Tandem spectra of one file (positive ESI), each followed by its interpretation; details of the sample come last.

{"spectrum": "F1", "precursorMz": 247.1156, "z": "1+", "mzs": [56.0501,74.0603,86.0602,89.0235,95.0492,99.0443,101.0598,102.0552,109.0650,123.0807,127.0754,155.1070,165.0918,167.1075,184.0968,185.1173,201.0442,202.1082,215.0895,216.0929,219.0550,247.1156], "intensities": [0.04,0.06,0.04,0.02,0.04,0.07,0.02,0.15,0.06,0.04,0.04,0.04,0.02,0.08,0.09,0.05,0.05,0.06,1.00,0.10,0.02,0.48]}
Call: Best ion formula, uncertain: C9H20NaO6+. This scan alone may not settle the call. Confidence 0.75. Elutes at 0.6 min.
Fragment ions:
- 99.0443: C5H7O2+ (C4H13NaO4 lost)
- 109.0650: C7H9O+ (C2H11NaO5 lost)
- 155.1070: C9H15O2+ (H5NaO4 lost)
- 215.0895: C8H16NaO5+ (CH4O lost)
- 247.1156: precursor

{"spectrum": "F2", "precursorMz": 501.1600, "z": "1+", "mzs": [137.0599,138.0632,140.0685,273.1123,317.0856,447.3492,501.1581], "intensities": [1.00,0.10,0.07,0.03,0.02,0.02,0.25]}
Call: Tentatively Kelampayoside A, COc1cc(OC2OC(COC3OCC(O)(CO)C3O)C(O)C(O)C2O)cc(OC)c1OC or a related isomer (C20H30O13, [M+Na]+). Confidence 0.64. Elutes at 0.7 min.
Candidates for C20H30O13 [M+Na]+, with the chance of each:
- Kelampayoside A, COc1cc(OC2OC(COC3OCC(O)(CO)C3O)C(O)C(O)C2O)cc(OC)c1OC 10%
- COc1cc(OC2OC(COC3OCC(O)C(O)C3O)C(O)C(O)C2O)cc(OC)c1OC 4%
- other 86%
Fragment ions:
- 137.0599: C8H9O2+
- 501.1581: precursor

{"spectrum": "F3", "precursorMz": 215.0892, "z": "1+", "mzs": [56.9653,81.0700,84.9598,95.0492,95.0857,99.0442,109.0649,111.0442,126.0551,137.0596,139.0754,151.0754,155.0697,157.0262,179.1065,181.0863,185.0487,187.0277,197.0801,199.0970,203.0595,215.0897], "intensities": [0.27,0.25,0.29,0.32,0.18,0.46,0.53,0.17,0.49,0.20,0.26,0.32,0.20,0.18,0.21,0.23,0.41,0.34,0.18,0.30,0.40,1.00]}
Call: Neutral losses: H2O to 197.0801. No formula scored well. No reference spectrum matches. Elutes at 0.7 min.

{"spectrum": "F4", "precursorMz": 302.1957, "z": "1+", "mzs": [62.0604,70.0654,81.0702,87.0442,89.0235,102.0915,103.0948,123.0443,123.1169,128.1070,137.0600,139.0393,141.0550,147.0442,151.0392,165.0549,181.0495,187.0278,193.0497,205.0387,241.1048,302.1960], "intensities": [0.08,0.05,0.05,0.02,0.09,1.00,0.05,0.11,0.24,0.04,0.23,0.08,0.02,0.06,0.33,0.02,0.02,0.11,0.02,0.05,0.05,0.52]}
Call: [M+H]+ of C15H27NO5; best candidate, uncertain: CC1(C)CC(OC(=O)CCC(=O)O)CC(C)(C)N1CCO. Confidence 0.69. Elutes at 0.7 min.
Candidates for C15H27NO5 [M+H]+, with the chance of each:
- CC1(C)CC(OC(=O)CCC(=O)O)CC(C)(C)N1CCO 69%
- other 31%
Fragment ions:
- 62.0604: C2H8NO+
- 70.0654: C4H8N+
- 81.0702: C6H9+
- 89.0235: C3H5O3+
- 102.0915: C5H12NO+
- 123.0443: C7H7O2+ (C8H21NO3 lost)
- 123.1169: C9H15+ (C6H13NO5 lost)
- 137.0600: C8H9O2+ (C7H19NO3 lost)
- 139.0393: C7H7O3+ (C8H21NO2 lost)
- 147.0442: C9H7O2+ (C6H21NO3 lost)
- 151.0392: C8H7O3+ (C7H21NO2 lost)
- 302.1960: precursor

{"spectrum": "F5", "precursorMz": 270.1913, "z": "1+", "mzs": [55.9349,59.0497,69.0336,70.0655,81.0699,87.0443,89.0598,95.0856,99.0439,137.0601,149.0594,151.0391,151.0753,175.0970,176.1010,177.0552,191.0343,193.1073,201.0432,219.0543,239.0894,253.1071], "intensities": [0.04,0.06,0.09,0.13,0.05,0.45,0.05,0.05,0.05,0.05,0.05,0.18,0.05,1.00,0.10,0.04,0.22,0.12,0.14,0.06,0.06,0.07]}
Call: Best ion formula, uncertain: C11H28NO6+. Confidence 0.65. Elutes at 0.7 min.
Fragment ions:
- 59.0497: C3H7O+
- 69.0336: C4H5O+
- 81.0699: C6H9+ (C5H19NO6 lost)
- 87.0443: C4H7O2+ (C7H21NO4 lost)
- 89.0598: C4H9O2+ (C7H19NO4 lost)
- 95.0856: C7H11+ (C4H17NO6 lost)
- 99.0439: C5H7O2+ (C6H21NO4 lost)
- 137.0601: C8H9O2+ (C3H19NO4 lost)
- 175.0970: C8H15O4+ (C3H13NO2 lost)
- 193.1073: C8H17O5+ (C3H11NO lost)

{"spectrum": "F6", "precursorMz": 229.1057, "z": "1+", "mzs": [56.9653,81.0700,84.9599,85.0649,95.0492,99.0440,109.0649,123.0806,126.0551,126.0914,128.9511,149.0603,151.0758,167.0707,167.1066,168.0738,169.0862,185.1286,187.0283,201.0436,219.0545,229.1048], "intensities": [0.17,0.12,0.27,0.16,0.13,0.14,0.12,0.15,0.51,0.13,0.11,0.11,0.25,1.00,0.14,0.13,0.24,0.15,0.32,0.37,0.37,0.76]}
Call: Fragments with one fitting formula: 81.0700 C6H9+. No formula scored well. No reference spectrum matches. Elutes at 0.7 min.

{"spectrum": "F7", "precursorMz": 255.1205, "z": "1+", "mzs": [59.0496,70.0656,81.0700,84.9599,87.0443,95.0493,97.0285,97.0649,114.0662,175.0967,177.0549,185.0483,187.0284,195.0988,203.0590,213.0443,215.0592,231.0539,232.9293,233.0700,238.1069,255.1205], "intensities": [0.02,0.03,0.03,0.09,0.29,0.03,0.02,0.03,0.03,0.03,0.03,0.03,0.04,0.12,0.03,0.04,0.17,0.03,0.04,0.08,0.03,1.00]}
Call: Neutral losses: C2H4O2 to 195.0988. Fragments with one fitting formula: 87.0443 C4H7O2+, 81.0700 C6H9+, 70.0656 C4H8N+, 59.0496 C3H7O+. No formula scored well. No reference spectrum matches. Elutes at 0.7 min.

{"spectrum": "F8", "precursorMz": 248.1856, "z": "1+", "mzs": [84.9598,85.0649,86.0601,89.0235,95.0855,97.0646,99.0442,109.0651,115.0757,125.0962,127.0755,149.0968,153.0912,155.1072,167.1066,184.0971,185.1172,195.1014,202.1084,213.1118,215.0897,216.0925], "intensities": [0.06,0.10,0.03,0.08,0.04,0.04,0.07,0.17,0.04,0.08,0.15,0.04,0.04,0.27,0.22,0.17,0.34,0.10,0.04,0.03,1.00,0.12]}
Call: C12H26NO4+; most likely C12H22O4 as [M+NH4]+. No structure assigned. Elutes at 0.7 min.

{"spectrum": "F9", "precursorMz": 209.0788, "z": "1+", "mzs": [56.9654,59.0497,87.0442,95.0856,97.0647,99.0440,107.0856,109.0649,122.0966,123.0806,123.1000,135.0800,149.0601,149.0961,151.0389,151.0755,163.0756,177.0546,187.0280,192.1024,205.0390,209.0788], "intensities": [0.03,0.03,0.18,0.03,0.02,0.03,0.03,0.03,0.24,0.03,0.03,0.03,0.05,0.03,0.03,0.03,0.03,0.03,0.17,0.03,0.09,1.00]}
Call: The ion is C9H14NaO4+. This ion alone may not settle the call. Elutes at 0.7 min.

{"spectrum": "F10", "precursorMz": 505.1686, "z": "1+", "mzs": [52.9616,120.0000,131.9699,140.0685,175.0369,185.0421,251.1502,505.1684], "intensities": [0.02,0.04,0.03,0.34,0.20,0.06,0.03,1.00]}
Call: The ion is C23H30NaO11+. This scan alone may not settle the call. Elutes at 0.7 min.

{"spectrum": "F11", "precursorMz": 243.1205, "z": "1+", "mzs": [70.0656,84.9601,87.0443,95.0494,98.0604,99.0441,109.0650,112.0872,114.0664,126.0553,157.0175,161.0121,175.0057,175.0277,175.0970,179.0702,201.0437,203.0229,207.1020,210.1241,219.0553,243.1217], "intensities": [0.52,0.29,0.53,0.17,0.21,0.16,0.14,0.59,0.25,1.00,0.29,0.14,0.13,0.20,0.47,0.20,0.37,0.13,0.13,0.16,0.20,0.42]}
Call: Fragments with one fitting formula: 87.0443 C4H7O2+, 70.0656 C4H8N+. Often a marker: 70.0656 (proline immonium); isomers are possible. No formula scored well. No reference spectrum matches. Elutes at 0.7 min.

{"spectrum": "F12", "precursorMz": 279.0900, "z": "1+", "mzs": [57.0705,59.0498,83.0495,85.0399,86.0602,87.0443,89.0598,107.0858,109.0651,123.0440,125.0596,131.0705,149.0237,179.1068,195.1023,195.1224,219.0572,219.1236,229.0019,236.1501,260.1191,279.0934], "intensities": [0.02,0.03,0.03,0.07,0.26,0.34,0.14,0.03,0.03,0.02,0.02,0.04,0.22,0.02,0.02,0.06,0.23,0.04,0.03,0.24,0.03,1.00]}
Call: Fragments with one fitting formula: 107.0858 C8H11+, 89.0598 C4H9O2+, 87.0443 C4H7O2+, 86.0602 C4H8NO+, 85.0399 C3H5N2O+, 59.0498 C3H7O+, 57.0705 C4H9+. Often a marker: 89.0598 (polyethylene glycol unit); isomers are possible. No formula scored well. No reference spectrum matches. Elutes at 0.7 min.

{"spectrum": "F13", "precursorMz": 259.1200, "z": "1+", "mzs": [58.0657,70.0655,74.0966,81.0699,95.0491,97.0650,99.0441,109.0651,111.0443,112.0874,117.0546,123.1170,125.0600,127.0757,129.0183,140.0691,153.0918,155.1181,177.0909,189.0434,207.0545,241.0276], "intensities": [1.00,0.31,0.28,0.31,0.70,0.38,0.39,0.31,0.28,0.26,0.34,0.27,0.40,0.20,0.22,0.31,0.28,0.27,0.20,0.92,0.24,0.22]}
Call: Fragments with one fitting formula: 123.1170 C9H15+, 81.0699 C6H9+, 74.0966 C4H12N+, 70.0655 C4H8N+, 58.0657 C3H8N+. Often a marker: 70.0655 (proline immonium); isomers are possible. No formula scored well. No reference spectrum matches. Elutes at 0.7 min.

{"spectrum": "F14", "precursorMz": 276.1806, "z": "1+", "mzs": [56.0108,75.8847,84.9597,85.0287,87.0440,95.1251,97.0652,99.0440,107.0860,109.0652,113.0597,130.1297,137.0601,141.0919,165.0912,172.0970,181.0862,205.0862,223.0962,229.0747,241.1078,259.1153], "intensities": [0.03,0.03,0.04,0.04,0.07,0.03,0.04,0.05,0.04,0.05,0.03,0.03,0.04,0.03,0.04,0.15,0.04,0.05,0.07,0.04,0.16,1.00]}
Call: Best ion formula, uncertain: C13H26NO5+. This ion alone may not settle the call. Some main peaks are unassigned, so the spectrum may be mixed. Elutes at 0.7 min.

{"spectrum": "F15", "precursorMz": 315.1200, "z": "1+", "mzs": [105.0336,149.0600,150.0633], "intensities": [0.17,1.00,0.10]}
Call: No formula scored well. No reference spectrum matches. Elutes at 0.7 min.

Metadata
Source: Homo sapiens
Mass spectrometer: Q Exactive
Time: day 1
Extract: ethanol-water (9:1)
Method: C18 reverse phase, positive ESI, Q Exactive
Material: oral cavity swab
Tags: SEED, untargeted metabolomics, fecal
Repository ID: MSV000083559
